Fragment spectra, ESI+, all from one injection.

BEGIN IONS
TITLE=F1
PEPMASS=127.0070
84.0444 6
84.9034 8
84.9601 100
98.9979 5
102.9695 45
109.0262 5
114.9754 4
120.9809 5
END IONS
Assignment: Precursor loses C3H6 to 84.9601. tR 62 s.

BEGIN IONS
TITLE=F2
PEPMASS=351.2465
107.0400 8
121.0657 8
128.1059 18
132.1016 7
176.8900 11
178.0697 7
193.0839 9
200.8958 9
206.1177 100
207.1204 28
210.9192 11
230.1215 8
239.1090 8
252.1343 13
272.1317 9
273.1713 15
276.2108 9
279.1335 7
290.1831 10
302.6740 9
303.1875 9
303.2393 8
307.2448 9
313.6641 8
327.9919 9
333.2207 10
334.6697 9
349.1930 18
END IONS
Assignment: Fragments with one fitting formula: 121.0657 C8H9O+. tR 122 s.

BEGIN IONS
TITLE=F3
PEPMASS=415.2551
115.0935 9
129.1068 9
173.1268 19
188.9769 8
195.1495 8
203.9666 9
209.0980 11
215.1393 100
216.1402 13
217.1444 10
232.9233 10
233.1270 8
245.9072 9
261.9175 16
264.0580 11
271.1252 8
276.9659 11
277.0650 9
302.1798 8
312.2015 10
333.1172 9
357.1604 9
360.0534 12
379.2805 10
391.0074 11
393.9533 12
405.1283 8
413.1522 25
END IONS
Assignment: Ion formula probably C18H39O10+. This scan alone may not settle the call. Some main peaks are unassigned, so the spectrum may be mixed. tR 147 s.

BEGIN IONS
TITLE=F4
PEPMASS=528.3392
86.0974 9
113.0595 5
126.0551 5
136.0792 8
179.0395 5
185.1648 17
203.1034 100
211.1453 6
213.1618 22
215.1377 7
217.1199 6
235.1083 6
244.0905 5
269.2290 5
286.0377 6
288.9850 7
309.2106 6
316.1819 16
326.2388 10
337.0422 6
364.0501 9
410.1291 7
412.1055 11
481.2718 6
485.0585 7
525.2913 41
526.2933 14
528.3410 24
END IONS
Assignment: Ion formula probably C25H46N5O7+. tR 159 s.
Chance of each structure for C25H45N5O7 [M+H]+: 0.14 CC(C)CC(NC(=O)C(N)C(C)C)C(=O)NC(CC(C)C)C(=O)N1CCCC1C(=O)NC(CO)C(=O)O; 0.86 something else
Peak assignments: 86.0974 = C5H12N+; 113.0595 = C6H9O2+; 126.0551 = C6H8NO2+; 185.1648 = C10H21N2O+; 203.1034 = C8H15N2O4+; 211.1453 = C11H19N2O2+; 213.1618 = C16H21+; 215.1377 = C10H19N2O3+; 235.1083 = C12H15N2O3+; 244.0905 = C9H14N3O5+; 309.2106 = C12H29N4O5+; 316.1819 = C9H26N5O7+; 326.2388 = C12H32N5O5+; 528.3410 = C25H46N5O7+ (precursor)

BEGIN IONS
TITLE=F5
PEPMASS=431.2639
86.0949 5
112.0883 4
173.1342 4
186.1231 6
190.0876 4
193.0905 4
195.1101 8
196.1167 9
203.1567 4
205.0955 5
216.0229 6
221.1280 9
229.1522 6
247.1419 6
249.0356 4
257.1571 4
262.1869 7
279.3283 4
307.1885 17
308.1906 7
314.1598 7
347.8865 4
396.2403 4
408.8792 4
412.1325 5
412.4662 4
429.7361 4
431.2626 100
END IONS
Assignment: Fragments with one fitting formula: 86.0949 C5H12N+. Commonly read as 86.0949 (leucine or isoleucine immonium), though other structures fit. tR 168 s.

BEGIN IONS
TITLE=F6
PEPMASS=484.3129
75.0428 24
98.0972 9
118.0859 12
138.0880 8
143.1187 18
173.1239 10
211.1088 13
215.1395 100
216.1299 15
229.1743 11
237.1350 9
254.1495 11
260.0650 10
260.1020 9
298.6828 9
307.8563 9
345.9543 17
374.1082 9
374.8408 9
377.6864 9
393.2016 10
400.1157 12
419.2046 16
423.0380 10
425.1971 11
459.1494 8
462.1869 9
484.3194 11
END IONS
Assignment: Fragments with one fitting formula: 143.1187 C7H15N2O+, 118.0859 C5H12NO2+, 98.0972 C6H12N+, 75.0428 C3H7O2+. tR 171 s.

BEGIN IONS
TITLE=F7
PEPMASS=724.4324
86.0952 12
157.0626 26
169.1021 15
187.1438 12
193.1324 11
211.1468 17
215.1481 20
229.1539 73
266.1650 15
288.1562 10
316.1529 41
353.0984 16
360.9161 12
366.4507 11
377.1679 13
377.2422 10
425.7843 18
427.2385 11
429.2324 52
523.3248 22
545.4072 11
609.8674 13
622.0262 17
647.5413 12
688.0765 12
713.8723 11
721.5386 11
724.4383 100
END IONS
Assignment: Fragments with one fitting formula: 169.1021 C13H13+, 86.0952 C5H12N+. Commonly read as 86.0952 (leucine or isoleucine immonium), though other structures fit. tR 208 s.

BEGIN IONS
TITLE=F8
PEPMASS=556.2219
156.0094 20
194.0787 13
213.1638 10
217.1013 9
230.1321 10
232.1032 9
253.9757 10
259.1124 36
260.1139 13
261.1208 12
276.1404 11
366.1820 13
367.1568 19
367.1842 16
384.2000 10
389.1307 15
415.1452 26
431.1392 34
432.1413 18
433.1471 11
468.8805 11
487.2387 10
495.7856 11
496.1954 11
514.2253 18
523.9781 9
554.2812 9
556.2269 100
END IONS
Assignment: Candidate ion formulas, none certain: C30H33F3N3O2S+ (92% of fragment height). tR 224 s.

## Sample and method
Species: Homo sapiens
MS platform: impact
Study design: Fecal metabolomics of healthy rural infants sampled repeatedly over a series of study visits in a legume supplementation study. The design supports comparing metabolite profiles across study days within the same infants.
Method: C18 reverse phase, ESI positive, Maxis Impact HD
Time: day 24
Material: feces
Extract: ethanol-water (9:1)
Clinical group: healthy
Study: Malawi Legume Study
